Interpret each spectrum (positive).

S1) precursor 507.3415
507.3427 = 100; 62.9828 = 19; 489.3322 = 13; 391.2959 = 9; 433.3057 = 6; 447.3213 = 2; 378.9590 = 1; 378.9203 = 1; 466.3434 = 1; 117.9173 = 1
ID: Precursor loses H2O to 489.3322, C2H4O2 to 447.3213. Formula: undetermined. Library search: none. Eluted at 6.9 min.

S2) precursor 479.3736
127.0756 = 100 (C7H11O2+); 129.0549 = 84 (C6H9O3+); 57.0709 = 68 (C4H9+); 71.0864 = 59 (C5H11+); 85.1019 = 53 (C6H13+); 101.0602 = 39 (C5H9O2+); 69.0708 = 30 (C5H9+); 81.0706 = 27 (C6H9+); 83.0863 = 23 (C6H11+); 95.0863 = 22 (C7H11+)
ID: Tentative composition C29H51O5+. Another ion of the same compound would help confirm this. (p = 0.77). Eluted at 7.2 min.

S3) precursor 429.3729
429.3730 = 100 (precursor); 81.0707 = 17 (C6H9+); 411.3622 = 15; 95.0862 = 15 (C7H11+); 69.0708 = 10 (C5H9+); 109.1017 = 9 (C8H13+); 107.0860 = 7 (C8H11+); 175.1121 = 7 (C12H15O+); 57.0709 = 7 (C4H9+); 71.0865 = 7 (C5H11+)
ID: [M+H]+ of C29H48O2; a weak lead is CCC(CCC(C)C1CCC2C3C(=O)C=C4CC(O)CCC4(C)C3CCC12C)C(C)C or something close to it. Likely class: Steroids and steroid derivatives. (p = 0.51). Eluted at 7.2 min.
Candidates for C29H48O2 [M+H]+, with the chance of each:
- CCC(CCC(C)C1CCC2C3C(=O)C=C4CC(O)CCC4(C)C3CCC12C)C(C)C (0.46)
- Stigmastane-3,6-dione, CCC(CCC(C)C1CCC2C3CC(=O)C4CC(=O)CCC4(C)C3CCC12C)C(C)C (0.08)
- CCC(CCC(C)C1CCC2C3C(C=O)=C4CC(O)CCC4(C)C3CCC12C)C(C)C (0.04)
- CCC(CCC(C)C1CCC2C3C(=O)C(=O)C4CCCCC4(C)C3CCC12C)C(C)C (0.03)
- not listed (0.39)

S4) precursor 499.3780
421.3469 = 100; 499.3833 = 91 (precursor); 439.3572 = 63; 175.1483 = 41 (C13H19+); 133.1013 = 31; 481.3673 = 28; 95.0863 = 27 (C7H11+); 121.1018 = 26; 135.1169 = 26 (C10H15+); 189.1640 = 23 (C14H21+)
ID: The ion is C32H51O4+. Likely class: Prenol lipids. (p = 1.00). Eluted at 7.0 min.

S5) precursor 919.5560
919.5605 = 100 (precursor); 591.2620 = 80 (C35H35N4O5+); 531.2409 = 45; 503.2454 = 30; 476.2612 = 22 (C33H34NO2+); 677.2987 = 20 (C39H41N4O7+); 559.2354 = 17; 485.2354 = 16; 515.2471 = 15 (C33H31N4O2+); 504.2538 = 10
ID: C55H75N4O8+; most likely C55H74N4O8 as [M+H]+. No structure assigned. (p = 0.77). Eluted at 7.1 min.

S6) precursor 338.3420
338.3424 = 100 (precursor); 69.0708 = 41 (C5H9+); 83.0862 = 33 (C6H11+); 57.0709 = 28 (C4H9+); 97.1017 = 25 (C7H13+); 95.0860 = 23 (C7H11+); 321.3150 = 18; 100.0762 = 15 (C5H10NO+); 81.0707 = 15 (C6H9+); 135.1169 = 14 (C10H15+)
ID: Tentatively the lipid FA 22:1 amide (C22H43NO, [M+H]+). (p = 0.57). Eluted at 7.0 min.

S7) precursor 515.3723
515.3737 = 100 (precursor); 467.3527 = 35 (C31H47O3+ (loss of CH4O2)); 175.1484 = 21 (C13H19+); 482.3766 = 17; 421.3477 = 16 (C30H45O+ (loss of C2H6O4)); 95.0863 = 11 (C7H11+); 277.1805 = 8 (C17H25O3+); 112.0525 = 8; 121.1018 = 8; 107.0861 = 7 (C8H11+)
ID: C32H51O5+; most likely C32H50O5 as [M+H]+. No structure assigned. A better scan would help confirm this. (p = 0.82). Eluted at 6.9 min.

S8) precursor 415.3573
415.3570 = 100 (precursor); 116.0531 = 25; 81.0705 = 18 (C6H9+); 95.0859 = 13 (C7H11+); 397.3476 = 11 (C28H45O+ (loss of H2O)); 172.1153 = 10; 57.0708 = 9 (C4H9+); 109.1017 = 8 (C8H13+); 175.1116 = 8 (C12H15O+); 71.0863 = 7 (C5H11+)
ID: C28H47O2+; most likely C28H46O2 as [M+H]+. No structure assigned. (p = 0.78). Eluted at 7.0 min.

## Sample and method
Species: Ficus racemosa
Mass spectrometer: Q Exactive
Sample: method: Q Exactive, reverse phase C18, ESI positive; extract: ethyl acetate (100%); material: leaves
Study: sdiv ecometabolomics toydataset
Keywords: ecometabolomics
MassIVE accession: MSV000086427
